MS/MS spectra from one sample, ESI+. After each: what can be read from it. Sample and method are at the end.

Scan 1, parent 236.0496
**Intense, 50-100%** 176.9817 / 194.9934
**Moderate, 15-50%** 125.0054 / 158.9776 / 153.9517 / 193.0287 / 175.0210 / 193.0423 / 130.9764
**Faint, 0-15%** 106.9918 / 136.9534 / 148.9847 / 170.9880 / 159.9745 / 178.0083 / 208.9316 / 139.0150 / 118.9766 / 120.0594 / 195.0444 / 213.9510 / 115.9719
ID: Losses from the precursor: HNCO to 193.0423. RT 18.1 min.

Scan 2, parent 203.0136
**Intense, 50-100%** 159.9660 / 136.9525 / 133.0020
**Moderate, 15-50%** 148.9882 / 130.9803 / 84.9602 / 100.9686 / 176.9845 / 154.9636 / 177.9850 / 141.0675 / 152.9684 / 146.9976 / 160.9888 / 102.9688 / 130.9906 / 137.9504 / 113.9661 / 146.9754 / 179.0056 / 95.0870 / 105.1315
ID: Not annotated. RT 18.2 min.

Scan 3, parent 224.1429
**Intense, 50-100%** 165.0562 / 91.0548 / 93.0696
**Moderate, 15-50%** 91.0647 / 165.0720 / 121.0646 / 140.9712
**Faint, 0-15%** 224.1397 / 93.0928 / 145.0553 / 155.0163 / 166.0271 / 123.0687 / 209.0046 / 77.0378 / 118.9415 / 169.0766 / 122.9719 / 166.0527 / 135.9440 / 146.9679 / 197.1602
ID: Formula candidates: C16H18N+ (score 0.40, explains 40%). RT 18.2 min.

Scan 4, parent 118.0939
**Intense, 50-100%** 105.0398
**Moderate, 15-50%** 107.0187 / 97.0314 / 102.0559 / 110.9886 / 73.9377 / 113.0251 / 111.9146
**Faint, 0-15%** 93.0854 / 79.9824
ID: No annotation. RT 18.3 min.

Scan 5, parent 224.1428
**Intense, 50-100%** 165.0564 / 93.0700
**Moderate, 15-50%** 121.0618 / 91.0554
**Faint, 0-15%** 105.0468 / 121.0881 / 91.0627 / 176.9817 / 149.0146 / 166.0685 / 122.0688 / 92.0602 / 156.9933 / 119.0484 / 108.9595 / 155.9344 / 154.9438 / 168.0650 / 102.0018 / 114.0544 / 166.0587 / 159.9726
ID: Formula candidates: C16H18N+ (score 0.39, explains 41%). RT 18.6 min.

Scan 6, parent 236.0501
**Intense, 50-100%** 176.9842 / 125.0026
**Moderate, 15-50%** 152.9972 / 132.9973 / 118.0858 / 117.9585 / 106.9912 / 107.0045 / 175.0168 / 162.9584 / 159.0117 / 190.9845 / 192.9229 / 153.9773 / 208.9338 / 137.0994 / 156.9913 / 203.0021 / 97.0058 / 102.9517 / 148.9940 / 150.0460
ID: Losses from the precursor: C3H2O3 to 150.0460, C5H7NO3 to 107.0045. RT 19.0 min.

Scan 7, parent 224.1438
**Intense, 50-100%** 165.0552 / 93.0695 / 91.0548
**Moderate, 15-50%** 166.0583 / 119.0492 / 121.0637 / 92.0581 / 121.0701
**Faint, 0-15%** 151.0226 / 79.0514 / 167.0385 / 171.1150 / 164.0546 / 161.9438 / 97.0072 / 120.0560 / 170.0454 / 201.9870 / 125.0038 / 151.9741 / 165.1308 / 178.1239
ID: Fragments with one fitting formula: 91.0548 C7H7+. Formula candidates: C8H22N3O2S+ (score 0.10, explains 61%). RT 19.3 min.

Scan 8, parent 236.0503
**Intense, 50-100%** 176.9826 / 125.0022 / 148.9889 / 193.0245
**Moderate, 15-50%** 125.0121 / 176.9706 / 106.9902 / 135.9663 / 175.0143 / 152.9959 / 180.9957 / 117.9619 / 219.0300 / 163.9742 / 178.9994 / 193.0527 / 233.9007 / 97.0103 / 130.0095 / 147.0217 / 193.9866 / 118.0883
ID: Unassigned. RT 19.5 min.

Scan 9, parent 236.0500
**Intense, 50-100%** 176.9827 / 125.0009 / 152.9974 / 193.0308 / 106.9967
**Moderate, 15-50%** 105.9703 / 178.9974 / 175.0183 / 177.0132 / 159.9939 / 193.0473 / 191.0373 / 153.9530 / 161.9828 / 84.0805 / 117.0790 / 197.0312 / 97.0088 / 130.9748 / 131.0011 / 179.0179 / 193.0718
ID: Fragments with one fitting formula: 84.0805 C5H10N+. RT 19.6 min.

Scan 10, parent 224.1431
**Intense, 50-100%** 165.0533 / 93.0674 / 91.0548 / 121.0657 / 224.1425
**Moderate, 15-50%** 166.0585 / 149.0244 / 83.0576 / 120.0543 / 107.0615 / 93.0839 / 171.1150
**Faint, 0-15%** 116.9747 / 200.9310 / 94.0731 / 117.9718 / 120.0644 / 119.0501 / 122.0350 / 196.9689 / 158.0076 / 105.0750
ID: Fragments with one fitting formula: 91.0548 C7H7+. RT 19.8 min.

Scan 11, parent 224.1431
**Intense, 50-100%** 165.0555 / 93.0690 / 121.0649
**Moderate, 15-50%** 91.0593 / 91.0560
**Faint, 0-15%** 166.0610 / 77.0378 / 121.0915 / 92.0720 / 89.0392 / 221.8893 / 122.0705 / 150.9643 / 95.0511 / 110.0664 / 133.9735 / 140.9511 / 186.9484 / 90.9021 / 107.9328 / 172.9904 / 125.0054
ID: Fragments with one fitting formula: 95.0511 C6H7O+, 92.0720 C3H10NO2+. RT 20.0 min.

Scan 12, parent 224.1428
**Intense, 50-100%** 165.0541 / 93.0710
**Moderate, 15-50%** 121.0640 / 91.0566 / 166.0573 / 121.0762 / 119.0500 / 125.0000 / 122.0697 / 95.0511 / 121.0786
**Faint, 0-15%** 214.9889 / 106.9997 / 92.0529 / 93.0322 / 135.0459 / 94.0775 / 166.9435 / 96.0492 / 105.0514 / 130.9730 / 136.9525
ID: Fragments with one fitting formula: 95.0511 C6H7O+, 93.0710 C7H9+. RT 20.0 min.

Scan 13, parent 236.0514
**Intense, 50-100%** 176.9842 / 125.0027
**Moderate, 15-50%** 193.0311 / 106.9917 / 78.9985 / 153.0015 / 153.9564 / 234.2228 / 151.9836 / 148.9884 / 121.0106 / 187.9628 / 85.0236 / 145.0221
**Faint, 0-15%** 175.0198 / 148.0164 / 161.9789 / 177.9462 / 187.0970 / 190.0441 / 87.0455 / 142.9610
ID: Losses from the precursor: CH2O2 to 190.0441. RT 20.0 min.
